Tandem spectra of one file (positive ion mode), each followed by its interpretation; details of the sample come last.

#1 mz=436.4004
195.123/1.000 (C8H19O5+)
89.060/0.427
133.086/0.269
436.396/0.075 (precursor)
151.097/0.057 (C6H15O4+)
177.112/0.044
-> [M+NH4]+ of C24H50O5; a weak lead is 2-[2-[2-(2-hexadecoxyethoxy)ethoxy]ethoxy]ethanol, CCCCCCCCCCCCCCCCOCCOCCOCCOCCO or something close to it. Estimated probability 0.52. Observed at 712 s.
Structure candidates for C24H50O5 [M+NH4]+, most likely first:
- 2-[2-[2-(2-hexadecoxyethoxy)ethoxy]ethoxy]ethanol, CCCCCCCCCCCCCCCCOCCOCCOCCOCCO (0.52)
- not listed (0.48)

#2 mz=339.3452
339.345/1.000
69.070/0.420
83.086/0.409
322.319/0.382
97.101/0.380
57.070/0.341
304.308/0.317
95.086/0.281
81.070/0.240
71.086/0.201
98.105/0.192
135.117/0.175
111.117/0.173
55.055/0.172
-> Tentatively the lipid FA 22:1 amide (C22H43NO, [M+H]+). What was isolated is the M+1 isotope of that ion. Estimated probability 0.56. Observed at 766 s.

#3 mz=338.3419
338.342/1.000 (precursor)
83.086/0.525 (C6H11+)
97.101/0.520 (C7H13+)
69.070/0.460 (C5H9+)
321.316/0.422 (C22H41O+ (loss of NH3))
95.085/0.391 (C7H11+)
303.305/0.336 (C22H39+ (loss of H2O + NH3))
81.070/0.332 (C6H9+)
135.117/0.317 (C10H15+)
57.070/0.300 (C4H9+)
109.101/0.255 (C8H13+)
149.133/0.251 (C11H17+)
121.102/0.229 (C9H13+)
71.086/0.214 (C5H11+)
-> C22H44NO+; most likely C22H43NO as [M+H]+. No structure assigned. Estimated probability 0.95. Observed at 771 s.

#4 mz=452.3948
89.060/1.000
239.149/0.809 (C10H23O6+)
133.086/0.625
177.112/0.082
151.097/0.064 (C6H15O4+)
195.123/0.043 (C8H19O5+)
-> [M+NH4]+ of C24H50O6; probably CCCCCCCCCCCCCCOCCOCCOCCOCCOCCO or a near isomer. Estimated probability 0.75. Observed at 711 s.
Structure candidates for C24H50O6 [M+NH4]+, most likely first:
- CCCCCCCCCCCCCCOCCOCCOCCOCCOCCO (0.75)
- not listed (0.25)

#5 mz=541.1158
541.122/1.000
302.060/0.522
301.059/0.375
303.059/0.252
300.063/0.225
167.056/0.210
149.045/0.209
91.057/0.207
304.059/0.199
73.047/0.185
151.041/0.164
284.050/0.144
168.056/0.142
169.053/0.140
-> Candidate ion formulas, none certain: C26H20F3N4O4S+, score 0.29. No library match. Observed at 753 s.

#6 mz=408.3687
195.123/1.000 (C8H19O5+)
89.060/0.886
133.086/0.463
151.098/0.072 (C6H15O4+)
107.071/0.065 (C4H11O3+)
177.113/0.065
-> [M+NH4]+ of C22H46O5; a weak lead is 2-[2-[2-(2-tetradecoxyethoxy)ethoxy]ethoxy]ethanol, CCCCCCCCCCCCCCOCCOCCOCCOCCO or something close to it. Estimated probability 0.64. Observed at 711 s.
Structure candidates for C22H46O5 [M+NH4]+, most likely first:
- 2-[2-[2-(2-tetradecoxyethoxy)ethoxy]ethoxy]ethanol, CCCCCCCCCCCCCCOCCOCCOCCOCCO (0.64)
- not listed (0.36)

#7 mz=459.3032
347.178/1.000 (C20H28O3P+)
291.115/0.678 (C16H20O3P+)
235.052/0.594 (C12H12O3P+)
57.070/0.175 (C4H9+)
403.241/0.134 (C24H36O3P+ (loss of C4H8))
-> C28H44O3P+; most likely C28H43O3P as [M+H]+. No structure assigned. Estimated probability 0.89. Observed at 751 s.
Structure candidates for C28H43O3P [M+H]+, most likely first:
- bis(2,4-ditert-butylphenyl) hydrogen phosphite, CC(C)(C)c1ccc(OP(O)Oc2ccc(C(C)(C)C)cc2C(C)(C)C)c(C(C)(C)C)c1 (0.49)
- bis(3,5-ditert-butylphenyl) hydrogen phosphite, CC(C)(C)c1cc(OP(O)Oc2cc(C(C)(C)C)cc(C(C)(C)C)c2)cc(C(C)(C)C)c1 (0.03)
- bis(3,4-ditert-butylphenyl) hydrogen phosphite, CC(C)(C)c1ccc(OP(O)Oc2ccc(C(C)(C)C)c(C(C)(C)C)c2)cc1C(C)(C)C (0.03)
- not listed (0.45)

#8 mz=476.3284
347.178/1.000 (C20H28O3P+)
291.115/0.613 (C16H20O3P+)
235.052/0.392 (C12H12O3P+)
403.241/0.315 (C24H36O3P+ (loss of C4H11N))
459.303/0.156 (C28H44O3P+ (loss of NH3))
57.071/0.093 (C4H9+)
-> Tentatively bis(2,4-ditert-butylphenyl) hydrogen phosphite, CC(C)(C)c1ccc(OP(O)Oc2ccc(C(C)(C)C)cc2C(C)(C)C)c(C(C)(C)C)c1 (C28H43O3P, [M+NH4]+). Estimated probability 0.57. Observed at 751 s.
Structure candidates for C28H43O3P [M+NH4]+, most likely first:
- bis(2,4-ditert-butylphenyl) hydrogen phosphite, CC(C)(C)c1ccc(OP(O)Oc2ccc(C(C)(C)C)cc2C(C)(C)C)c(C(C)(C)C)c1 (0.57)
- not listed (0.43)

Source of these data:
Instrument: Q Exactive
Preparation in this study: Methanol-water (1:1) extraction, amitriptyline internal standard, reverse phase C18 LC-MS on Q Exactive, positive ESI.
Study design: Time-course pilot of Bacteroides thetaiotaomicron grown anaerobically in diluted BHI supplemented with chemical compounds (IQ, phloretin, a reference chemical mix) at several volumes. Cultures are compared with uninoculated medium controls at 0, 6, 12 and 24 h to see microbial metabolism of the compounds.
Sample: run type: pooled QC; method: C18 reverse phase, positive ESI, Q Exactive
Data set: Bacteroides thetaiotaomicron
